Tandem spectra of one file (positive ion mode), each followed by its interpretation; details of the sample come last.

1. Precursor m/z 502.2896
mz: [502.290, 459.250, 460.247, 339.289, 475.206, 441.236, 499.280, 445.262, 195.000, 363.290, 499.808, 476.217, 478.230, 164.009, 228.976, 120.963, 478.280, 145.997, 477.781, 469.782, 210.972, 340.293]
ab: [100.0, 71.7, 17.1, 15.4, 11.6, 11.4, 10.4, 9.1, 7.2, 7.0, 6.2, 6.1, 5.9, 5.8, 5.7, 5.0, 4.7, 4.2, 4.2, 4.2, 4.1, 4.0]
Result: Composition C23H46NNaO7P+; not identified further. tR 8.6 min.

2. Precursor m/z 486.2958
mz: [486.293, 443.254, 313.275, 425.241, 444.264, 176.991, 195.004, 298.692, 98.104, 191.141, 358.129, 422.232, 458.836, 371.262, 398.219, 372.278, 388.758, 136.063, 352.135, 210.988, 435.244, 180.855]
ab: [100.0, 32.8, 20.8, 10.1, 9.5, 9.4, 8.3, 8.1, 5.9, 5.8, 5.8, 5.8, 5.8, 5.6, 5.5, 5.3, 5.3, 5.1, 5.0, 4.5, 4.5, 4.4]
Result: Composition C23H46NNaO6P+; not identified further. Another ion of the same compound would help confirm this. tR 8.8 min.

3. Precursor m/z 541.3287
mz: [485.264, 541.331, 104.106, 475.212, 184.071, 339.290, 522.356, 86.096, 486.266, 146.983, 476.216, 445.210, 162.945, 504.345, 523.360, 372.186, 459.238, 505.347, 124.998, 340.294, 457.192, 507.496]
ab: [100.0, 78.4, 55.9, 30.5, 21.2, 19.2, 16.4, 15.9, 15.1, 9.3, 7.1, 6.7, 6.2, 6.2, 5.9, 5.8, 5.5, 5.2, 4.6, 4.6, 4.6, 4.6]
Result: Neutral losses: C4H8 to 485.264. Low-mass fragments fit 104.106 C5H14NO+, 86.096 C5H12N+. Often a marker: 104.106 (choline); isomers are possible. No formula scored well. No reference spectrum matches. tR 8.7 min.

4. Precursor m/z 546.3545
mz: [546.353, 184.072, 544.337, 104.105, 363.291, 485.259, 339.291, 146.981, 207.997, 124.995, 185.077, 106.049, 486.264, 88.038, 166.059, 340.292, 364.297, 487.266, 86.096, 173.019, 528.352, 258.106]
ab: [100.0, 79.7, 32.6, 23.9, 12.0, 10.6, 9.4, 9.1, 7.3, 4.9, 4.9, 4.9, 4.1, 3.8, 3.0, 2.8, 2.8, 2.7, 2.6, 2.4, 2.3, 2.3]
annotation: ["C28H53NO7P+ (precursor)", "C5H15NO4P+", null, null, "C26H37N+•", null, null, null, null, null, null, "C3H8NO3+", null, "C3H6NO2+", null, null, null, null, null, null, null, null]
Result: C28H53NO7P+; most likely C28H52NO7P as [M+H]+. No structure assigned. Estimated probability 0.93. tR 8.5 min.

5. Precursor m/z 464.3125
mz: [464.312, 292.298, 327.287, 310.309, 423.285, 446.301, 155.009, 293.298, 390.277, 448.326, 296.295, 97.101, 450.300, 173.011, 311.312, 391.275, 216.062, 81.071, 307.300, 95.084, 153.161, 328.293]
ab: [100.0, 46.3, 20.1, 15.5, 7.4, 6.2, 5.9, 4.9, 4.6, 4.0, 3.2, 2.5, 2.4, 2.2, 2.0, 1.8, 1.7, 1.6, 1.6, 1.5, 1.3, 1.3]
annotation: ["C23H47NO6P+ (precursor)", "C20H38N+ (loss of C3H9O6P)", "C20H39O3+ (loss of C3H8NO3P)", "C20H40NO+ (loss of C3H7O5P)", "C21H44O6P+ (loss of C2H3N)", "C23H45NO5P+ (loss of H2O)", "C3H8O5P+", null, "C20H41NO4P+ (loss of C3H6O2)", null, null, "C7H13+", null, null, null, null, null, null, null, null, null, null]
Result: C23H47NO6P+; most likely C23H46NO6P as [M+H]+. No structure assigned. Likely class: Glycerophospholipids. Estimated probability 0.92. tR 8.8 min.

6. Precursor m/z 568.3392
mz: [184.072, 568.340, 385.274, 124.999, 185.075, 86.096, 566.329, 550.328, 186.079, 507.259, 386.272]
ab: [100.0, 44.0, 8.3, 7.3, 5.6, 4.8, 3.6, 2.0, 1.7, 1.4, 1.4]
annotation: ["C5H15NO4P+", "C30H51NO7P+ (precursor)", null, "C2H6O4P+", null, "C5H12N+", null, null, null, null, null]
Result: Likely the lipid LPC 22:6 (C30H50NO7P, [M+H]+). Estimated probability 0.86. tR 8.1 min.

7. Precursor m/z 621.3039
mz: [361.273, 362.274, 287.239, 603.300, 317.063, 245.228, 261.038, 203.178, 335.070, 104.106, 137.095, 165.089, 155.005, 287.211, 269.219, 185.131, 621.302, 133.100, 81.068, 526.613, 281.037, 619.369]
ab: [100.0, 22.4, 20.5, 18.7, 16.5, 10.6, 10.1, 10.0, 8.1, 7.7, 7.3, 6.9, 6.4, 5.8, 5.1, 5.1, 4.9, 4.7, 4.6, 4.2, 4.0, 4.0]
annotation: ["C23H37O3+", null, null, null, "C16H13O7+", null, "C13H9O6+", "C15H23+", "C9H20O11P+", null, "C9H13O+", null, null, null, null, "C14H17+", "C29H50O12P+ (precursor)", "C10H13+", null, null, null, null]
Result: Tentatively the lipid LPI 20:4 (C29H49O12P, [M+H]+). Estimated probability 0.66. tR 8.2 min.

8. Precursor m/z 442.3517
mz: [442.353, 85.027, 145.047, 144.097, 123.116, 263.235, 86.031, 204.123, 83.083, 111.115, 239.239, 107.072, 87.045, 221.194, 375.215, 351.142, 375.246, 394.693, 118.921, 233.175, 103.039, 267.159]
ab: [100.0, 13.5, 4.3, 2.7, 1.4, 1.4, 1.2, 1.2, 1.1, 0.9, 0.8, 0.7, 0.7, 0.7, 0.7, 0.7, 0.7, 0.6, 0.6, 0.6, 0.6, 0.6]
annotation: ["C25H48NO5+ (precursor)", "C4H5O2+", null, null, "C9H15+", "C18H31O+ (loss of C7H17NO4)", null, "C9H18NO4+", null, null, null, null, null, null, null, null, null, null, null, "C12H25O4+", "C4H7O3+", null]
Result: Composition C25H48NO5+; not identified further. Likely class: Fatty Acyls. This scan alone may not settle the call. Estimated probability 0.98. tR 8.2 min.

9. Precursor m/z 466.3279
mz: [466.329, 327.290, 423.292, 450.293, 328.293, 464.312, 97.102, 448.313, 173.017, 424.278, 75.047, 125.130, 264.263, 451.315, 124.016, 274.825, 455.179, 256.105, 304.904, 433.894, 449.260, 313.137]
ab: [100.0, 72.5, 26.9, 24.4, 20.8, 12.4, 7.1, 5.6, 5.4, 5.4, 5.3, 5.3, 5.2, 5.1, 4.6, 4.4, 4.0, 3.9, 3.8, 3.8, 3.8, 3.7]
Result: Ion formula probably C23H49NO6P+. This scan alone may not settle the call. tR 8.7 min.

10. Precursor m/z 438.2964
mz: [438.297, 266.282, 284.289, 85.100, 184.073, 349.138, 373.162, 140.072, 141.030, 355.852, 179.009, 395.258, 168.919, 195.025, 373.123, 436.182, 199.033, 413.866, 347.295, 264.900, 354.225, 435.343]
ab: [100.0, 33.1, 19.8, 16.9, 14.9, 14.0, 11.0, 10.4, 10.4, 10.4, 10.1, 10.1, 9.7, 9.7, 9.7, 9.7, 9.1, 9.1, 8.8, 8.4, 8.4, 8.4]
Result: Ion formula probably C21H45NO6P+. tR 8.7 min.

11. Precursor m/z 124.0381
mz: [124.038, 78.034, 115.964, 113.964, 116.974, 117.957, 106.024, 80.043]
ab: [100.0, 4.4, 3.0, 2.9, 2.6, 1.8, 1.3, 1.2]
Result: Ion formula probably C6H6NO2+. tR 8.5 min.

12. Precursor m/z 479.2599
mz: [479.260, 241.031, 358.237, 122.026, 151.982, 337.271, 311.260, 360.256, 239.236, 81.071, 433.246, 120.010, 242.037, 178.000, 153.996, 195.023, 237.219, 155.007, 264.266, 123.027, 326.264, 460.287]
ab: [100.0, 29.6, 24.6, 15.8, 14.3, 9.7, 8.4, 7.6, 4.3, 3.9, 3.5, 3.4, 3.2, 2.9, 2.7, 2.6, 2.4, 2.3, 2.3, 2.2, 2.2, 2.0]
annotation: ["C22H43N2O5S2+ (precursor)", null, "C19H36NO3S+ (loss of C3H7NO2S)", "C3H8NO2S+", "C3H6NO2S2+", "C21H37O3+ (loss of CH6N2O2S2)", null, "C19H38NO3S+ (loss of C3H5NO2S)", "C16H31O+", null, null, "C3H6NO2S+", null, null, null, null, "C16H29O+", null, "C18H34N+", null, null, null]
Result: Composition C22H43N2O5S2+; not identified further. Estimated probability 0.99. tR 8.3 min.

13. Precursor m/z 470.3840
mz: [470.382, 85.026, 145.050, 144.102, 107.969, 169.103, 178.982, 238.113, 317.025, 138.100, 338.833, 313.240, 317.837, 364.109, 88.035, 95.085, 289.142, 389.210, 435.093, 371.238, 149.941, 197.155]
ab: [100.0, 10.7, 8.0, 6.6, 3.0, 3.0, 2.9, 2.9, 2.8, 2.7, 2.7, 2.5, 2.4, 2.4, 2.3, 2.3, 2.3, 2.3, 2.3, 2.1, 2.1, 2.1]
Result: Low-mass fragments fit 144.102 C7H14NO2+, 95.085 C7H11+. No formula scored well. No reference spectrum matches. tR 8.9 min.

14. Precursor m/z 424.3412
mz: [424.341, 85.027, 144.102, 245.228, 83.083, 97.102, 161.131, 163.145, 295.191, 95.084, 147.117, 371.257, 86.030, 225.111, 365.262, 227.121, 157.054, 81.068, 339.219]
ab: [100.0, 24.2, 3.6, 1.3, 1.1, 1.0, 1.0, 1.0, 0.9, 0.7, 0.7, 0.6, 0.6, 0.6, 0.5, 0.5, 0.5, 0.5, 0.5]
annotation: ["C25H46NO4+ (precursor)", "C4H5O2+", null, null, null, "C7H13+", "C12H17+", null, null, null, null, null, null, null, null, null, null, null, null]
Result: Composition C25H46NO4+; not identified further. Likely class: Fatty Acyls. This scan alone may not settle the call. Estimated probability 0.98. tR 8.5 min.

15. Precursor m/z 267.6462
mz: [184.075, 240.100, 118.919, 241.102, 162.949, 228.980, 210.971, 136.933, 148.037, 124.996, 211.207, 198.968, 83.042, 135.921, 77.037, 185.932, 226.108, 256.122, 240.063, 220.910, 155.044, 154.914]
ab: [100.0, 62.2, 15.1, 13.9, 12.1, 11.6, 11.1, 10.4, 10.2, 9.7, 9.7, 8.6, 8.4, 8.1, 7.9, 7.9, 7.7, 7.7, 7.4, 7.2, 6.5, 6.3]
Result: No formula scored well. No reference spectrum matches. tR 8.3 min.

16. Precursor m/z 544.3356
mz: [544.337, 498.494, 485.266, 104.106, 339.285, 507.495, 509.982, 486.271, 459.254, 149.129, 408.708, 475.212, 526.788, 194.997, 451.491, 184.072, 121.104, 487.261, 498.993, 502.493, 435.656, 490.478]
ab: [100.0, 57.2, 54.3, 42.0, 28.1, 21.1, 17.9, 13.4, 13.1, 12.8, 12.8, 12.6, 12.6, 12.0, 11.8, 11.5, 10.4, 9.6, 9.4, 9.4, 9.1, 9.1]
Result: Ion formula probably C26H52NNaO7P+. tR 8.7 min.

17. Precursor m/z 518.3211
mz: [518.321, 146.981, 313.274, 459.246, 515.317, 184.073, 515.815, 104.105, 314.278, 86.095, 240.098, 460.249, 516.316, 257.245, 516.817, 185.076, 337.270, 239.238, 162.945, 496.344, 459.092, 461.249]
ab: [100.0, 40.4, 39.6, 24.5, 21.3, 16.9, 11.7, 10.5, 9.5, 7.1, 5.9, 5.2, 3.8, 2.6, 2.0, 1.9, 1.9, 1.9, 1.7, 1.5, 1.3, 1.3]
annotation: ["C24H50NNaO7P+ (precursor)", "C2H5NaO4P+", "C19H37O3+", "C21H41NaO7P+ (loss of C3H9N)", null, null, null, "C5H14NO+", null, "C5H12N+", null, null, null, "C16H33O2+", null, null, null, null, null, null, null, null]
Result: Likely the lipid LPC 16:0 (C24H50NO7P, [M+Na]+). Estimated probability 0.85. tR 8.3 min.

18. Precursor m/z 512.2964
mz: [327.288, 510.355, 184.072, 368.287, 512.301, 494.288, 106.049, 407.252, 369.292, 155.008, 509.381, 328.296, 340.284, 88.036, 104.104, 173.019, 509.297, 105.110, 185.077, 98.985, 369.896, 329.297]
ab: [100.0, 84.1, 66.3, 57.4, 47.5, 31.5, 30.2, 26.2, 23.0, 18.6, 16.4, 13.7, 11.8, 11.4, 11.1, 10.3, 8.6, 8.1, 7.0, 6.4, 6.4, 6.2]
annotation: ["C20H39O3+ (loss of C3H8NO6P)", null, "C5H15NO4P+", null, "C23H47NO9P+ (precursor)", "C23H45NO8P+ (loss of H2O)", "C3H8NO3+", "C20H40O6P+ (loss of C3H7NO3)", null, null, null, null, "C20H38NO3+ (loss of C3H9O6P)", null, null, "C3H10O6P+", null, null, null, null, null, null]
Result: Likely the lipid LPS 17:0 (C23H46NO9P, [M+H]+). Estimated probability 0.87. tR 8.9 min.

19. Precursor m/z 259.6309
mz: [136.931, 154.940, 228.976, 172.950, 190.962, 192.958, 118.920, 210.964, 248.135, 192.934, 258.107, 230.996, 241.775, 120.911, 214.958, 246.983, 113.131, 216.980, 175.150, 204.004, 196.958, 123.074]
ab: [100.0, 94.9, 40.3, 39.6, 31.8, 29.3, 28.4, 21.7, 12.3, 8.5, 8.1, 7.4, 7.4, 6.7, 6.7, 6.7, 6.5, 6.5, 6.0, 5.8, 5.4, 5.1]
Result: Likely inorganic or metal-containing ion. Estimated probability 0.80. tR 8.6 min.

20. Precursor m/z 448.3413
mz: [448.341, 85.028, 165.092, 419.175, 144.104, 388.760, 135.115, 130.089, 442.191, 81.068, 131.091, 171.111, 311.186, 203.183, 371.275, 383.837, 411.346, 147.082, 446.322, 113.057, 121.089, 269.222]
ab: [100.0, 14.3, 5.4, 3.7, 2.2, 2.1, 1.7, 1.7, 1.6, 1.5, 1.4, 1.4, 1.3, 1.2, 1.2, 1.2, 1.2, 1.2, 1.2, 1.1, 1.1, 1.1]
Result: Ion formula probably C27H46NO4+. tR 8.5 min.

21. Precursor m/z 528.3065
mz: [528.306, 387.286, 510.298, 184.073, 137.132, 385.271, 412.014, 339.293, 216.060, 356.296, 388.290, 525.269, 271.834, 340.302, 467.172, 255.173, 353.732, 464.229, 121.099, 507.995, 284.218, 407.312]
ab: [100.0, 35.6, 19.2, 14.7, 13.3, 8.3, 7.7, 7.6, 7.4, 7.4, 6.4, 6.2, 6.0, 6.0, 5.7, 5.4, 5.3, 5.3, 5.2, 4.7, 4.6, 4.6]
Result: Ion formula probably C27H47NO7P+. tR 8.6 min.

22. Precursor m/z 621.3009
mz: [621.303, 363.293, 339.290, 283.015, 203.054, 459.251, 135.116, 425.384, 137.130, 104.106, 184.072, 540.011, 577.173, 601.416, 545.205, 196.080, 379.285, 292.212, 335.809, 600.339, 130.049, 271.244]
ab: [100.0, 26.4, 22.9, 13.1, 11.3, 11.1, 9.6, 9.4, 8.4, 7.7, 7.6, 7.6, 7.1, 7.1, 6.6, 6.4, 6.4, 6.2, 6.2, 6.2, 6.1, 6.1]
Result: Low-mass fragments fit 135.116 C10H15+, 130.049 C5H8NO3+, 104.106 C5H14NO+. Often a marker: 104.106 (choline); isomers are possible. No formula scored well. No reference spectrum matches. tR 8.8 min.

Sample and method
Organism: Mus musculus
Mass spectrometer: Bruker impact HD (Q-TOF)
Preparation in this study: Tissue and biofluid extracts analysed by LC-MS/MS on a Bruker impact HD Q-TOF.
Study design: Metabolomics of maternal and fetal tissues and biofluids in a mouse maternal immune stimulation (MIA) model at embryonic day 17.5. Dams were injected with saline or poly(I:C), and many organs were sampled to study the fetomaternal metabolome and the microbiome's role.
Run details: time: embryonic day 17.5
Data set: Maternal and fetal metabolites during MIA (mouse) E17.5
